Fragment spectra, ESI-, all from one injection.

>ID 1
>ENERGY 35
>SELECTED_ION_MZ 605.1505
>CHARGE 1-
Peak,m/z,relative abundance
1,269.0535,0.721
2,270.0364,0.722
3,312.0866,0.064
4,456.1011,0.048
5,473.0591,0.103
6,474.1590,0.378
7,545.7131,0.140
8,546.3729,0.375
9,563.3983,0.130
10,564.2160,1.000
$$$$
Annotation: Ion formula probably C28H29O15-. This scan alone may not settle the call. Much of the strong signal is not assigned to this ion. Retention time: 74.7 min.

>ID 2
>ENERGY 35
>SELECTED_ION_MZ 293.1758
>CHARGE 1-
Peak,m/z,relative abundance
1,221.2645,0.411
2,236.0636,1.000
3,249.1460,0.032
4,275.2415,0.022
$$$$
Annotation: Ion formula probably C17H25O4-. Much of the strong signal is not assigned to this ion. Retention time: 74.9 min.

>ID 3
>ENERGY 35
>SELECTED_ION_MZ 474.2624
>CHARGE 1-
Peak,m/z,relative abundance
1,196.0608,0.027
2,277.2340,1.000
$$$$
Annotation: Ion formula probably C23H41NO7P-. This scan alone may not settle the call. Retention time: 75.1 min.

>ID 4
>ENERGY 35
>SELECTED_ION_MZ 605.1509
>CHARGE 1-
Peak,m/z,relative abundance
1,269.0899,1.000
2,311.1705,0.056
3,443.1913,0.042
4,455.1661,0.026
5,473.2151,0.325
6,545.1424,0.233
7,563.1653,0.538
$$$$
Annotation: Ion formula C28H29O15-; adduct and structure open. This scan alone may not settle the call. Much of the strong signal is not assigned to this ion. Retention time: 75.2 min.

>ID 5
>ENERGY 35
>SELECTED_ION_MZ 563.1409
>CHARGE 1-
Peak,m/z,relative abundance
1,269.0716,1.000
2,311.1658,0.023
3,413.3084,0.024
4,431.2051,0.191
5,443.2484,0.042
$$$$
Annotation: Ion formula probably C26H27O14-. This scan alone may not settle the call. Much of the strong signal is not assigned to this ion. Retention time: 75.0 min.

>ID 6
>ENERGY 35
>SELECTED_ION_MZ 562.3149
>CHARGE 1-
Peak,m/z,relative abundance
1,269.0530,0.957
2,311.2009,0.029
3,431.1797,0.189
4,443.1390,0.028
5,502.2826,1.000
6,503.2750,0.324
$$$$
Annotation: Ion formula probably C27H49NO9P-. This scan alone may not settle the call. Retention time: 75.3 min.

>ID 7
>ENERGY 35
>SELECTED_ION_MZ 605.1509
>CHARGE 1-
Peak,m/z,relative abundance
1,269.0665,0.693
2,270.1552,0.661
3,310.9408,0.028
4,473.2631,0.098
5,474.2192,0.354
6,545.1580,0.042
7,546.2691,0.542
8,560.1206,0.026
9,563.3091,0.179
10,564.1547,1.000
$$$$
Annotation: Ion formula probably C28H29O15-. Much of the strong signal is not assigned to this ion. Retention time: 74.8 min.

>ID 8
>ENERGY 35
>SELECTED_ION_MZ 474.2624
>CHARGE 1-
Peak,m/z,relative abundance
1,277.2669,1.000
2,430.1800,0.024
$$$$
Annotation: Ion formula probably C23H41NO7P-. Retention time: 75.2 min.

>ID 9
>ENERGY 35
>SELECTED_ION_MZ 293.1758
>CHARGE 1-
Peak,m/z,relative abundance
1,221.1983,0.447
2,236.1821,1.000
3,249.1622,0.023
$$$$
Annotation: Ion formula probably C17H25O4-. Much of the strong signal is not assigned to this ion. Retention time: 74.8 min.

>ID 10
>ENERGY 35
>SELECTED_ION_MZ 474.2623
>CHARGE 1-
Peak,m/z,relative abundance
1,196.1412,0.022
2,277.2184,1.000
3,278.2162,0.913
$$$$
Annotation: A weak lead: LPE 18:3, C23H42NO7P, [M-H]-. Estimated probability 0.69. Retention time: 74.8 min.
Peak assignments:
  277.2184 C18H29O2- (loss of C5H12NO5P)

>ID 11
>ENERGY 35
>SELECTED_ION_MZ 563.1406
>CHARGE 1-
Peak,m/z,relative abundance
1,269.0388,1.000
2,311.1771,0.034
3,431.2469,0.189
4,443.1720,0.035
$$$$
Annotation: Ion formula C26H27O14-; adduct and structure open. This scan alone may not settle the call. Estimated probability 0.97. Retention time: 75.0 min.
Ranked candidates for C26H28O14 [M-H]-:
  12% Apiin, O=c1cc(-c2ccc(O)cc2)oc2cc(OC3OC(CO)C(O)C(O)C3OC3OCC(O)(CO)C3O)cc(O)c12
  3% O=c1cc(-c2ccc(O)cc2)oc2cc(OC3OC(CO)C(OC4OCC(O)(CO)C4O)C(O)C3O)cc(O)c12
  85% something else

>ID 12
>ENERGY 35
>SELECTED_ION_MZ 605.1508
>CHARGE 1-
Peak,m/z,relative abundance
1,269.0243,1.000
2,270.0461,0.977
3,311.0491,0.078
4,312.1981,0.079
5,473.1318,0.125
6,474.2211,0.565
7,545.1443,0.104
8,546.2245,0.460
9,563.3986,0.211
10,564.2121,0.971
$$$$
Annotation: Ion formula C28H29O15-; adduct and structure open. This scan alone may not settle the call. Much of the strong signal is not assigned to this ion. Retention time: 75.2 min.

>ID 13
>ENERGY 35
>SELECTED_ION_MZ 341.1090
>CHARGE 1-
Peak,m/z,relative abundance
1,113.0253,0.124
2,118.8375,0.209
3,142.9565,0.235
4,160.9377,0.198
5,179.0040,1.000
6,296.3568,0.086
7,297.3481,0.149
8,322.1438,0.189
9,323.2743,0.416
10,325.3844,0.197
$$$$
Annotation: Ion formula probably C12H21O11-. Much of the strong signal is not assigned to this ion. Retention time: 75.1 min.

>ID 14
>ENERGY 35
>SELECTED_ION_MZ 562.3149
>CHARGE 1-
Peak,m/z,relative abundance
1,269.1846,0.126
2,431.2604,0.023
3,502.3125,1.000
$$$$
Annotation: Ion formula probably C27H49NO9P-. This scan alone may not settle the call. Retention time: 75.3 min.

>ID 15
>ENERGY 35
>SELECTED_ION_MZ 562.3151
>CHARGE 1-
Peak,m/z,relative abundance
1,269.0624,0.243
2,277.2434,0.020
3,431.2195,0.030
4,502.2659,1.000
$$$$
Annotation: Ion formula probably C27H49NO9P-. This scan alone may not settle the call. Retention time: 75.3 min.

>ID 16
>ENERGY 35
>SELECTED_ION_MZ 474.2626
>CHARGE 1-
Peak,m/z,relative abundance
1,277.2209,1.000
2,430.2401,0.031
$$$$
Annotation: Ion formula probably C23H41NO7P-. This scan alone may not settle the call. Retention time: 74.7 min.

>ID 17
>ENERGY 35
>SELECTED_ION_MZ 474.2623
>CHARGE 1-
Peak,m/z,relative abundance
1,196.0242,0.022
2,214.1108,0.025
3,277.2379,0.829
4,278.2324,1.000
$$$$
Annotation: Ion formula probably C23H41NO7P-. This scan alone may not settle the call. Retention time: 74.9 min.

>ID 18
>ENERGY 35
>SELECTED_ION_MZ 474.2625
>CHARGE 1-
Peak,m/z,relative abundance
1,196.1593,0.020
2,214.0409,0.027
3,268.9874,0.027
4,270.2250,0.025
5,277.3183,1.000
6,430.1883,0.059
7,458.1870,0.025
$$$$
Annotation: Ion formula probably C23H41NO7P-. This scan alone may not settle the call. Much of the strong signal is not assigned to this ion. Retention time: 75.3 min.

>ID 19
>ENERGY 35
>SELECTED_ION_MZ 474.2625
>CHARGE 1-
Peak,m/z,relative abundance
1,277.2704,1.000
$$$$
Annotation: Ion formula probably C23H41NO7P-. This scan alone may not settle the call. Much of the strong signal is not assigned to this ion. Retention time: 74.7 min.

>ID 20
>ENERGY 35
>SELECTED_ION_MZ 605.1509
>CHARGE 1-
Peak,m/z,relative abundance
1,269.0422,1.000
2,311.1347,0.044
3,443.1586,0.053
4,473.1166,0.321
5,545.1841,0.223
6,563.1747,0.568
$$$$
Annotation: Ion formula C28H29O15-; adduct and structure open. This scan alone may not settle the call. Much of the strong signal is not assigned to this ion. Retention time: 75.3 min.

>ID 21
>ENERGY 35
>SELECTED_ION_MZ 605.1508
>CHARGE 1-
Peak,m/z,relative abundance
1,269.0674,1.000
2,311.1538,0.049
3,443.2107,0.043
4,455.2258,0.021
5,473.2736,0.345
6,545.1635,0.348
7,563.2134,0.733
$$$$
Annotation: Ion formula probably C28H29O15-. This scan alone may not settle the call. Retention time: 74.9 min.

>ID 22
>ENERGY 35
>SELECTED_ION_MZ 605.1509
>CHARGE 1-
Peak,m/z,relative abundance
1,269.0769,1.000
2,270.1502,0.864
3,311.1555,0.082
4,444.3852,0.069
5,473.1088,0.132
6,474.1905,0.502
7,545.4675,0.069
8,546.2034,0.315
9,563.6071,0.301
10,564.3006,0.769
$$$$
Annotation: Ion formula C28H29O15-; adduct and structure open. This scan alone may not settle the call. Much of the strong signal is not assigned to this ion. Retention time: 75.3 min.

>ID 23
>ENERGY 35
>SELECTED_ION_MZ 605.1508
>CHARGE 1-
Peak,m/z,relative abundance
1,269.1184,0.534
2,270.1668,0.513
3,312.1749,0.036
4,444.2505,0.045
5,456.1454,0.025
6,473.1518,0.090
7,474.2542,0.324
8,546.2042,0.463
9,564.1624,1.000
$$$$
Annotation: Ion formula probably C28H29O15-. This scan alone may not settle the call. Much of the strong signal is not assigned to this ion. Retention time: 74.8 min.

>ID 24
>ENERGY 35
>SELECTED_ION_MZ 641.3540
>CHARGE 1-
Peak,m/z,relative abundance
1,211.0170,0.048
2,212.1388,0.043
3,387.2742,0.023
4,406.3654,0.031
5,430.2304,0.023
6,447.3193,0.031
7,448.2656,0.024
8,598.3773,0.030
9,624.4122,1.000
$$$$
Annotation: Ion formula probably C33H53O12-. This scan alone may not settle the call. Much of the strong signal is not assigned to this ion. Retention time: 75.3 min.

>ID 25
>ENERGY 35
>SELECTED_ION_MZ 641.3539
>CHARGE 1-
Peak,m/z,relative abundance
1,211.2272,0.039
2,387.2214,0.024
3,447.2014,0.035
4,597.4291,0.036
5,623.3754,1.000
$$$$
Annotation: Ion formula probably C33H53O12-. This scan alone may not settle the call. Much of the strong signal is not assigned to this ion. Retention time: 75.2 min.

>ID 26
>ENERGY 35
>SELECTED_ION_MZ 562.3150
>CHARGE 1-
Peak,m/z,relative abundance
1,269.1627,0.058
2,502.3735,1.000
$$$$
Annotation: Ion formula probably C27H49NO9P-. This scan alone may not settle the call. Much of the strong signal is not assigned to this ion. Retention time: 75.3 min.

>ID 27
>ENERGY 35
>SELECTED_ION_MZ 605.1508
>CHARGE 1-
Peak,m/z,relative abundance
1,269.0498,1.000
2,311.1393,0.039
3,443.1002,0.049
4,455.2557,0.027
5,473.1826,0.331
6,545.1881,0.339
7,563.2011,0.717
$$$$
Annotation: Ion formula C28H29O15-; adduct and structure open. This scan alone may not settle the call. Retention time: 74.8 min.

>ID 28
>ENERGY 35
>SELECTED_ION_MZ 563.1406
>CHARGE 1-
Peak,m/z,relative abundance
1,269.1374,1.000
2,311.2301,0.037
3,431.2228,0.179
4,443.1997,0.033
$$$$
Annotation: Ion formula C26H27O14-; adduct and structure open. This scan alone may not settle the call. Retention time: 74.6 min.

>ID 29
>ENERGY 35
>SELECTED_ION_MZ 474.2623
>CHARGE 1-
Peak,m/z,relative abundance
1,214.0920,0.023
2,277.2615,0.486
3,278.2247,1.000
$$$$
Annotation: Probably LPE 18:3, C23H42NO7P, as [M-H]-. Estimated probability 0.71. Retention time: 74.9 min.

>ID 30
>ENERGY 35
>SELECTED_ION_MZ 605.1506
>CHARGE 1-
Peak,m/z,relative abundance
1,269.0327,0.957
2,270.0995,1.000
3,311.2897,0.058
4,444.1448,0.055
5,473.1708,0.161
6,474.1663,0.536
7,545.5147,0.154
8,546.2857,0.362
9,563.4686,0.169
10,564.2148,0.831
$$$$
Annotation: Ion formula C28H29O15-; adduct and structure open. This scan alone may not settle the call. Much of the strong signal is not assigned to this ion. Retention time: 75.2 min.

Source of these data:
Listed for the study as a whole: Petroselinum crispum, blank sample
MS platform: LTQ-FT (Thermo Fisher Scientific)
Run details: cultivar: Paramount; treatment: greenhouse grown, 34S labeled; organism: Petroselinum crispum; tissue: shoot
Dataset: LC-MS analysis of parsley
